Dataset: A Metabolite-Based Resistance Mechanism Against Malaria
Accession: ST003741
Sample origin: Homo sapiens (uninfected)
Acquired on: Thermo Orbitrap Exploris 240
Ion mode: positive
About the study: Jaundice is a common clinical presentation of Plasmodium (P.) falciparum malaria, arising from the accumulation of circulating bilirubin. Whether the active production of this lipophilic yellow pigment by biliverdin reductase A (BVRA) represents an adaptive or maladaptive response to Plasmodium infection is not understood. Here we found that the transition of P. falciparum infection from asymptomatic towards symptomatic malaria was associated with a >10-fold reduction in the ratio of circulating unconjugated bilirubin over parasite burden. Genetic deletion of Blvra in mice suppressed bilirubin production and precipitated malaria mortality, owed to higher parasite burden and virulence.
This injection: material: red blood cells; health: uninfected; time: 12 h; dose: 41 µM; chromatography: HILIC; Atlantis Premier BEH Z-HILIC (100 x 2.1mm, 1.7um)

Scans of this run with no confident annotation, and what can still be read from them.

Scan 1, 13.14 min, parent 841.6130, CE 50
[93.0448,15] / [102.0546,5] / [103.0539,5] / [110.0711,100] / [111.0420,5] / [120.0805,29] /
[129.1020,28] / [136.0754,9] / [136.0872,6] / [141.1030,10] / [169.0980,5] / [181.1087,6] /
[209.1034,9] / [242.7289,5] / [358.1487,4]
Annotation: Small ions: 136.0872 C7H10N3+, 136.0754 C8H10NO+, 129.1020 C6H13N2O+, 120.0805 C8H10N+, 110.0711 C5H8N3+, 102.0546 C4H8NO2+, 93.0448 C5H5N2+. Often a marker: 120.0805 (phenylalanine immonium), 110.0711 (histidine immonium); isomers are possible. The spectrum may be mixed.

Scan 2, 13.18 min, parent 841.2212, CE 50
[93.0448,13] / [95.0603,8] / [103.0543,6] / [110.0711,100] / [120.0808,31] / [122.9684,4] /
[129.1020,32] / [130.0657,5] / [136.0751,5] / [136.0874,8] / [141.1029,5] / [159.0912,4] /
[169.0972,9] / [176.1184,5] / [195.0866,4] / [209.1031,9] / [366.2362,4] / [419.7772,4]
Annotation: Small ions: 169.0972 C8H13N2O2+, 136.0751 C8H10NO+, 129.1020 C6H13N2O+, 120.0808 C8H10N+, 110.0711 C5H8N3+, 103.0543 C8H7+, 95.0603 C5H7N2+, 93.0448 C5H5N2+. Often a marker: 120.0808 (phenylalanine immonium), 110.0711 (histidine immonium); isomers are possible. The spectrum may be mixed.

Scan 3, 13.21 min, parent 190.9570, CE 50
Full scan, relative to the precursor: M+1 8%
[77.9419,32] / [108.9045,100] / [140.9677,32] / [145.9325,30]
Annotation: Reads as inorganic or metal-containing ion. (p = 0.65)

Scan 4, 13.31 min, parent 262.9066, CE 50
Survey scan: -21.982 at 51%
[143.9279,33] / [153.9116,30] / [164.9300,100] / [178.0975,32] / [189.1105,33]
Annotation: Reads as inorganic or metal-containing ion. (p = 0.65)

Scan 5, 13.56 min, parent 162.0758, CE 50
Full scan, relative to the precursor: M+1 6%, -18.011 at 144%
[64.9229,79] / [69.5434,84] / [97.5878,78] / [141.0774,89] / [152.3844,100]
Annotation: Best ion formula, uncertain: C6H12NO4+. A better scan would help confirm this. Much of the strong signal is not assigned to this ion.

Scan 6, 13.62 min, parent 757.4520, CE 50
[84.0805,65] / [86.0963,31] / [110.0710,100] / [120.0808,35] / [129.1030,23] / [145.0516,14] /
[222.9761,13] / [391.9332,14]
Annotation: Small ions: 120.0808 C8H10N+, 110.0710 C5H8N3+, 86.0963 C5H12N+, 84.0805 C5H10N+. Often a marker: 120.0808 (phenylalanine immonium), 110.0710 (histidine immonium), 86.0963 (leucine or isoleucine immonium); isomers are possible. The spectrum may be mixed.

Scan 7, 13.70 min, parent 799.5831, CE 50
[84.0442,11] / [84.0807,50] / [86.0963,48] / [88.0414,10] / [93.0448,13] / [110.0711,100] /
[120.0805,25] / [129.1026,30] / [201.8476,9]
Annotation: Small ions: 120.0805 C8H10N+, 110.0711 C5H8N3+, 93.0448 C5H5N2+, 86.0963 C5H12N+, 84.0807 C5H10N+, 84.0442 C4H6NO+. Often a marker: 120.0805 (phenylalanine immonium), 110.0711 (histidine immonium), 86.0963 (leucine or isoleucine immonium); isomers are possible. The spectrum may be mixed.

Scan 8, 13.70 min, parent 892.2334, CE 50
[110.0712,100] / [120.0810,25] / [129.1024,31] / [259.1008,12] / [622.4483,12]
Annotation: Small ions: 129.1024 C6H13N2O+, 120.0810 C8H10N+, 110.0712 C5H8N3+. Often a marker: 120.0810 (phenylalanine immonium), 110.0712 (histidine immonium); isomers are possible. The spectrum may be mixed.

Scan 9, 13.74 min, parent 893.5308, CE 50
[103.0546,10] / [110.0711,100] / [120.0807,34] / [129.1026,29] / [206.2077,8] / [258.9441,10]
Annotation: Small ions: 120.0807 C8H10N+, 110.0711 C5H8N3+. Often a marker: 120.0807 (phenylalanine immonium), 110.0711 (histidine immonium); isomers are possible.

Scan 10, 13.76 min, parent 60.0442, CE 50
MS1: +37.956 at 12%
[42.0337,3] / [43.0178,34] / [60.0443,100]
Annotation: Ion formula C2H6NO+; adduct and structure open. (p = 1.00).
Assigned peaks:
60.0443 = C2H6NO+ (precursor)
43.0178 = C2H3O+
42.0337 = C2H4N+

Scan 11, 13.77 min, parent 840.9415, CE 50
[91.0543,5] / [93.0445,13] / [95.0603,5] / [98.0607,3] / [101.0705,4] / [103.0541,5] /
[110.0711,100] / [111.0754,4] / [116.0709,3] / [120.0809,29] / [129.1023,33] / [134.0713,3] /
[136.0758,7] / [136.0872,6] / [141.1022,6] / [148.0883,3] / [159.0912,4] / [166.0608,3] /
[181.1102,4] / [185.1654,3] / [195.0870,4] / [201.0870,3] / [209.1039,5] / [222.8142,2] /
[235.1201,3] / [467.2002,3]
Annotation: Small ions: 141.1022 C7H13N2O+, 136.0872 C7H10N3+, 136.0758 C8H10NO+, 129.1023 C6H13N2O+, 120.0809 C8H10N+, 110.0711 C5H8N3+, 103.0541 C8H7+, 93.0445 C5H5N2+. Often a marker: 120.0809 (phenylalanine immonium), 110.0711 (histidine immonium); isomers are possible. The spectrum may be mixed.

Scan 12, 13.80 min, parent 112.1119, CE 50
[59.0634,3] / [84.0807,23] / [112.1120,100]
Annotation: Ion C7H14N+, likely [M+H]+ of C7H13N; structure open. A better scan would help confirm this. (p = 0.74) The spectrum may be mixed.
Assigned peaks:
112.1120 = C7H14N+ (precursor)
84.0807 = C5H10N+

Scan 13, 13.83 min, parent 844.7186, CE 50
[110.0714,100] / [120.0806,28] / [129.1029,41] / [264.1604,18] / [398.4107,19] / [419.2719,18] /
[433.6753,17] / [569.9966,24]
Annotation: Small ions: 120.0806 C8H10N+, 110.0714 C5H8N3+. Often a marker: 120.0806 (phenylalanine immonium), 110.0714 (histidine immonium); isomers are possible. The spectrum may be mixed.

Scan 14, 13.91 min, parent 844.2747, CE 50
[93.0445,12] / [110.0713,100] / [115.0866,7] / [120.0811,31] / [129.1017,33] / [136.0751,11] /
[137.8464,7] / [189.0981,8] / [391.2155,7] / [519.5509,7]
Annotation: Small ions: 136.0751 C8H10NO+, 129.1017 C6H13N2O+, 120.0811 C8H10N+, 115.0866 C5H11N2O+, 110.0713 C5H8N3+, 93.0445 C5H5N2+. Often a marker: 120.0811 (phenylalanine immonium), 110.0713 (histidine immonium); isomers are possible.

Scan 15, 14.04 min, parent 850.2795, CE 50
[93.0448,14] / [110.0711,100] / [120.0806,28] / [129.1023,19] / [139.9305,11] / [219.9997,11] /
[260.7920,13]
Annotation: Small ions: 129.1023 C6H13N2O+, 120.0806 C8H10N+, 110.0711 C5H8N3+, 93.0448 C5H5N2+. Often a marker: 120.0806 (phenylalanine immonium), 110.0711 (histidine immonium); isomers are possible. The spectrum may be mixed.
